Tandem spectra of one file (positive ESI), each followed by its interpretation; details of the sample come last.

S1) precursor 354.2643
354.2658,475(C20H36NO4+ precursor) 336.2552,141(C20H34NO3+ (loss of H2O)) 280.2354,122 279.2333,312(C18H31O2+ (loss of C2H5NO2)) 261.2221,48(C18H29O+ (loss of C2H7NO3)) 243.2122,46(C18H27+) 175.1336,43(C9H19O3+) 175.0972,175(C8H15O4+) 167.1435,45(C11H19O+) 165.1274,40(C11H17O+) 163.1120,49(C11H15O+) 147.1177,240(C11H15+) 135.1170,73(C10H15+) 131.0860,51(C10H11+) 121.1013,79(C9H13+) 121.0861,50(C5H13O3+) 111.0811,127(C7H11O+) 109.1015,93(C8H13+) 107.0862,85(C8H11+) 105.0706,45(C8H9+) 104.0794,79 103.0760,999(C5H11O2+) 99.0812,260(C6H11O+) 95.0862,235(C7H11+) 93.0704,122(C7H9+) 91.0548,95(C7H7+) 87.0447,135(C4H7O2+) 83.0863,175(C6H11+) 81.0708,265(C6H9+) 79.0549,41(C6H7+) 76.0401,274(C2H6NO2+) 71.0864,310(C5H11+) 69.0706,115(C5H9+) 67.0551,165(C5H7+) 59.0501,255(C3H7O+) 57.0706,41(C4H9+)
Result: A weak lead: FA 18:2;O amide of glycine, C20H35NO4, [M+H]+. Eluted at 1336 s.

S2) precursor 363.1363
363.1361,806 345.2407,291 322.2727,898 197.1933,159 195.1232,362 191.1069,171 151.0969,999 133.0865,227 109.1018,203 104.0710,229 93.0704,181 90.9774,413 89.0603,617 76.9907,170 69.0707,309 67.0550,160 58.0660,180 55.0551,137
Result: Low-mass fragments fit 133.0865 C6H13O3+, 109.1018 C8H13+, 104.0710 C4H10NO2+, 93.0704 C7H9+, 89.0603 C4H9O2+, 69.0707 C5H9+, 67.0550 C5H7+. Often a marker: 133.0865 (polyethylene glycol unit), 89.0603 (polyethylene glycol unit); isomers are possible. Eluted at 1340 s.

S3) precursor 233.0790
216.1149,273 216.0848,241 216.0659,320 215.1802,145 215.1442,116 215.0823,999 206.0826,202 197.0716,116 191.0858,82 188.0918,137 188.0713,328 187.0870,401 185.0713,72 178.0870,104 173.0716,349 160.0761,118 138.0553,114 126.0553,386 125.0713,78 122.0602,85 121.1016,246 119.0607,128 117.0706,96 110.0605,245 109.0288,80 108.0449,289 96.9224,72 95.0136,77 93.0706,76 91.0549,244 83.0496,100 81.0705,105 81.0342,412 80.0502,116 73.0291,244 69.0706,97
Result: Low-mass fragments fit 160.0761 C10H10NO+, 138.0553 C7H8NO2+, 126.0553 C6H8NO2+, 125.0713 C6H9N2O+, 122.0602 C7H8NO+, 121.1016 C9H13+, 117.0706 C9H9+, 110.0605 C6H8NO+, 109.0288 C6H5O2+, 108.0449 C6H6NO+, 95.0136 C5H3O2+, 93.0706 C7H9+, 91.0549 C7H7+, 83.0496 C5H7O+, 81.0705 C6H9+, 81.0342 C5H5O+, 80.0502 C5H6N+, 73.0291 C3H5O2+, 69.0706 C5H9+. Often a marker: 91.0549 (benzyl or tropylium); isomers are possible. Eluted at 1337 s.

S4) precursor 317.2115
317.2118,999(C20H29O3+ precursor) 295.0896,46 271.2058,192 215.1441,50(C15H19O+) 189.1284,29(C13H17O+) 163.1121,58(C11H15O+) 161.1333,28(C12H17+) 145.1019,35(C11H13+) 135.1171,40(C10H15+) 123.1170,31(C9H15+) 121.1018,43(C9H13+) 119.0860,31(C9H11+) 112.1207,26 109.1017,36(C8H13+) 107.0862,54(C8H11+) 101.0600,38(C5H9O2+) 95.0861,69(C7H11+) 93.0705,102(C7H9+) 88.0764,64 85.0653,31(C5H9O+) 81.0707,34(C6H9+) 81.0342,26(C5H5O+) 69.0704,51(C5H9+) 67.0553,54(C5H7+) 65.9365,22 60.0452,117 51.9802,24
Result: Likely formula C20H28O3 ([M+H]+, ion C20H29O3+). Eluted at 1340 s.
Structure candidates for C20H28O3 [M+H]+, most likely first: C=C1CCC2C(C)(C(=O)O)CCCC2(C)C1CCc1ccoc1: 6%; C=CC1(C)CC2CCC3C(C)(C(=O)O)CCCC3(C)C2=CC1=O: 4%; 4beta-Carboxy-19-nortotarol, CC(C)c1c(O)ccc2c1CCC1C(C)(C(=O)O)CCCC21C: 4%; Hardwickic acid, CC1CCC2(C)C(C(=O)O)=CCCC2C1(C)CCc1ccoc1: 3%; other: 83%

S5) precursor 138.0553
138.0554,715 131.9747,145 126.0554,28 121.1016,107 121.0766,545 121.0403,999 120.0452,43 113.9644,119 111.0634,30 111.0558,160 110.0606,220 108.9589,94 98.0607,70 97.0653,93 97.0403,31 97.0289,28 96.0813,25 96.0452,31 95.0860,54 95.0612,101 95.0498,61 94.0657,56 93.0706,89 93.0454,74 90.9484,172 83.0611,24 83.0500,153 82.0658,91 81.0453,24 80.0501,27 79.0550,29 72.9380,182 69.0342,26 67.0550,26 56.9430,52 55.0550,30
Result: Best ion formula, uncertain: C7H8NO2+. Possibly formed in the source. Some main peaks are unassigned, so the spectrum may be mixed. Eluted at 1339 s.

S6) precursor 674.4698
674.4710,168(C32H68NO13+ precursor) 658.4454,48 657.4432,86 592.1337,12 543.7687,13 331.2497,16 228.1739,11 200.1735,160 199.1699,999(C12H23O2+ from *CCOC(=O)CCCCCCCCC) 177.1127,24 133.0865,76(C6H13O3+ from *CCOCCOCCO) 118.9801,11 117.0921,11 95.0864,19 90.0637,13 89.0606,183(C4H9O2+ from *CCOCCO) 87.0448,13 85.1018,19 73.0290,12 71.0863,56(C5H11+ from *CCCCC) 59.0500,25 57.0707,17
Result: Likely CCCCCCCCCC(=O)OCCOCCOCCOCCOCCOCCOCCOCCOCCOCCOCCO (C32H64O13, [M+NH4]+). Eluted at 1341 s.
Structure candidates for C32H64O13 [M+NH4]+, most likely first: CCCCCCCCCC(=O)OCCOCCOCCOCCOCCOCCOCCOCCOCCOCCOCCO: 76%; other: 24%

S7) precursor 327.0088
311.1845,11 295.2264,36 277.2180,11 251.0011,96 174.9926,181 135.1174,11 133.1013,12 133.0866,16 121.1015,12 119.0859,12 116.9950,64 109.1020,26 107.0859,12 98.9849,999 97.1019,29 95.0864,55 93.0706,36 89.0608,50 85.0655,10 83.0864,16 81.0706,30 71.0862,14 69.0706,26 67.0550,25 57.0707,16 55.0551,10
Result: Best ion formula, uncertain: C9H19Cl3O4P+. Eluted at 1338 s.

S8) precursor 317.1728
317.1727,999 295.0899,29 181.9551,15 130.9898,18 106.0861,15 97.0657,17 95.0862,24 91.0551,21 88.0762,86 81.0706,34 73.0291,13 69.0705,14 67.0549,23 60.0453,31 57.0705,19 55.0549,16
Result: Low-mass fragments fit 97.0657 C6H9O+, 95.0862 C7H11+, 91.0551 C7H7+, 88.0762 C4H10NO+, 81.0706 C6H9+, 73.0291 C3H5O2+, 69.0705 C5H9+, 67.0549 C5H7+, 57.0705 C4H9+, 55.0549 C4H7+. Often a marker: 91.0551 (benzyl or tropylium); isomers are possible. Eluted at 1335 s.

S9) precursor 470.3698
470.3737,104(C23H52NO8+ precursor) 454.3465,209 453.3444,702(C23H49O8+ (loss of NH3)) 453.2881,52 413.2538,48 334.8936,43 327.2017,184 265.1422,39 221.1209,42 177.1131,65(C8H17O4+) 133.0864,340(C6H13O3+) 100.9028,41 93.0708,51(C7H9+) 89.0604,999(C4H9O2+) 85.1018,226(C6H13+) 81.0705,38 71.0865,359(C5H11+) 58.0319,32 57.0707,81(C4H9+)
Result: Tentatively CCCCCCCCCOCCOCCOCCOCCOCCOCCOCCO or a related isomer (C23H48O8, [M+NH4]+). Eluted at 1339 s.
Structure candidates for C23H48O8 [M+NH4]+, most likely first: CCCCCCCCCOCCOCCOCCOCCOCCOCCOCCO: 39%; other: 61%

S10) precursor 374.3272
374.3277,526(C21H44NO4+ precursor) 333.2037,22 256.2358,227 255.2327,999(C16H31O2+) 133.1015,13 123.0810,13 109.1017,11 95.0861,55(C7H11+) 93.0703,15 90.9772,22 85.1017,29 83.0863,19 81.0704,15 80.9485,15 71.0862,59(C5H11+) 69.0706,27 67.9399,10 67.0552,11 57.0708,85(C4H9+)
Result: Tentatively bis(2-hydroxyethyl)-methyl-(2-tetradecanoyloxyethyl)azanium, CCCCCCCCCCCCCC(=O)OCC[N+](C)(CCO)CCO or a related isomer (C21H44NO4, [M]+). Eluted at 1337 s.
Structure candidates for C21H44NO4 [M]+, most likely first: bis(2-hydroxyethyl)-methyl-(2-tetradecanoyloxyethyl)azanium, CCCCCCCCCCCCCC(=O)OCC[N+](C)(CCO)CCO: 59%; other: 41%

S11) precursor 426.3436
426.3395,75 410.3216,289 409.3176,997(C21H45O7+ (loss of NH3)) 409.2678,41 359.1466,161 358.1510,57 330.7111,41 298.9740,37 283.1753,197 240.1430,36 215.2013,176(C13H27O2+) 199.1863,38 184.9701,35 177.1127,185(C8H17O4+) 159.1172,45(C12H15+) 158.8154,35 157.1018,38 156.0909,35 133.0864,464(C6H13O3+) 107.0861,50(C8H11+) 95.0861,68(C7H11+) 89.0604,999(C4H9O2+) 85.1017,256(C6H13+) 83.0860,43(C6H11+) 81.0706,50(C6H9+) 73.0656,47(C4H9O+) 71.0864,521(C5H11+) 69.0705,69(C5H9+) 67.0785,35 57.0707,220(C4H9+)
Result: Tentatively CCCCCCCCCOCCOCCOCCOCCOCCOCCO (C21H44O7, [M+NH4]+). Eluted at 1338 s.
Structure candidates for C21H44O7 [M+NH4]+, most likely first: CCCCCCCCCOCCOCCOCCOCCOCCOCCO: 59%; other: 41%

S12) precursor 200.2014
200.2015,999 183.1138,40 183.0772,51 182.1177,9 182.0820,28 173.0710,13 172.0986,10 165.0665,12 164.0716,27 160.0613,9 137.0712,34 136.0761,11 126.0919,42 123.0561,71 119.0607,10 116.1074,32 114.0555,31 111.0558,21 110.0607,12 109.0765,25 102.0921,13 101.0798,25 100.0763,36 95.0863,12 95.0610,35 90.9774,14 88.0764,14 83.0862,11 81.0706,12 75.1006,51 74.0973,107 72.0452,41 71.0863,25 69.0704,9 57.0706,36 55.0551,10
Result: Likely formula C12H25NO ([M+H]+, ion C12H26NO+). Eluted at 1338 s.

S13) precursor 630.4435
630.4470,122(C30H64NO12+ precursor) 614.4235,28 613.4124,66 331.2492,10 200.1730,138 199.1697,999(C12H23O2+ from *CCOC(=O)CCCCCCCCC) 177.1128,17 133.0866,56(C6H13O3+ from *CCOCCOCCO) 95.0862,30 89.0605,134(C4H9O2+ from *CCOCCO) 87.0451,11 85.1019,37 71.0863,33 57.0706,12
Result: Likely CCCCCCCCCC(=O)OCCOCCOCCOCCOCCOCCOCCOCCOCCOCCO (C30H60O12, [M+NH4]+). Eluted at 1342 s.
Structure candidates for C30H60O12 [M+NH4]+, most likely first: CCCCCCCCCC(=O)OCCOCCOCCOCCOCCOCCOCCOCCOCCOCCO: 74%; other: 26%

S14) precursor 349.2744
349.2744,205(C22H37O3+ precursor) 332.2668,356 331.2641,999(C22H35O2+ (loss of H2O)) 304.2720,132 303.2688,232 191.1437,86(C13H19O+) 179.1437,75(C12H19O+) 175.1487,28 173.1326,44(C13H17+) 165.1279,51(C11H17O+) 161.1327,61(C12H17+) 151.0958,38 149.1325,51(C11H17+) 149.0966,67(C10H13O+) 147.1171,55(C11H15+) 137.0965,49(C9H13O+) 135.1169,78(C10H15+) 135.0806,77(C9H11O+) 133.1013,72(C10H13+) 123.0807,72(C8H11O+) 121.1018,111(C9H13+) 119.0862,113(C9H11+) 109.1016,67(C8H13+) 107.0861,122(C8H11+) 105.0703,46(C8H9+) 95.0863,156(C7H11+) 93.0705,74(C7H9+) 91.0545,52(C7H7+) 90.9771,48 90.0557,166 89.0602,45 81.0707,136(C6H9+) 79.0549,46(C6H7+) 69.0707,88(C5H9+) 67.0550,83(C5H7+) 57.0706,29
Result: Likely formula C22H36O3 ([M+H]+, ion C22H37O3+). Eluted at 1333 s.

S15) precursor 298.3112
298.3112,754(C19H40NO+ precursor) 268.2639,47 263.2010,13 240.2411,171 239.2376,999(C16H31O+ (loss of C3H9N)) 187.0018,58 162.9983,17 137.1326,14 131.0496,21 130.9388,62 123.1174,50(C9H15+) 119.0856,23 111.1176,17 109.1019,135(C8H13+) 107.0860,15 100.0764,20 99.0922,56 97.1017,55(C7H13+) 96.0899,15 95.0863,198(C7H11+) 93.0704,21 90.9772,17 87.0448,16 85.1018,29 85.0651,18 83.0863,104(C6H11+) 81.0706,181(C6H9+) 80.9485,14 79.0547,23 71.0864,137(C5H11+) 71.0500,221(C4H7O+) 69.0707,134(C5H9+) 67.0552,107(C5H7+) 60.0817,186(C3H10N+) 57.0708,117(C4H9+) 55.0550,26
Result: Likely formula C19H40NO ([M]+, ion C19H40NO+). Eluted at 1338 s.
Structure candidates for C19H40NO [M]+, most likely first: CCCCCCCCCCCCC(=O)CCC[N+](C)(C)C (in silico): 15%; trimethyl(5-oxohexadecyl)azanium, CCCCCCCCCCCC(=O)CCCC[N+](C)(C)C: 5%; other: 80%

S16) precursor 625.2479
625.2484,999(C28H42NaO14+ precursor) 573.8276,14 567.1467,16 540.2111,10 539.2089,19 508.1337,16 454.1797,22 453.1761,139(C20H30NaO10+) 368.1422,53 367.1372,271(C16H24NaO8+) 282.1041,76 281.1004,422(C12H18NaO6+) 199.1702,48(C12H23O2+) 196.0670,16 195.0635,239(C8H12NaO4+) 121.9773,9 90.9773,15
Result: Tentatively CC1CC(=O)OC(C)CC(=O)OC(C)CC(=O)OC(C)CC(=O)OC(C)CC(=O)OC(C)CC(=O)OC(C)CC(=O)O1 (C28H42O14, [M+Na]+). Likely class: Carboxylic acids and derivatives. Eluted at 1342 s.
Structure candidates for C28H42O14 [M+Na]+, most likely first: CC1CC(=O)OC(C)CC(=O)OC(C)CC(=O)OC(C)CC(=O)OC(C)CC(=O)OC(C)CC(=O)OC(C)CC(=O)O1: 58%; CCC1OC(=O)C(CC)OC(=O)C(CC)OC(=O)C(CC)OC(=O)C(CC)OC(=O)C(CC)OC(=O)C(CC)OC1=O: 6%; other: 36%

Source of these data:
Organism: Cyrtopodium glutiniferum
Mass spectrometer: Q Exactive Plus
Preparation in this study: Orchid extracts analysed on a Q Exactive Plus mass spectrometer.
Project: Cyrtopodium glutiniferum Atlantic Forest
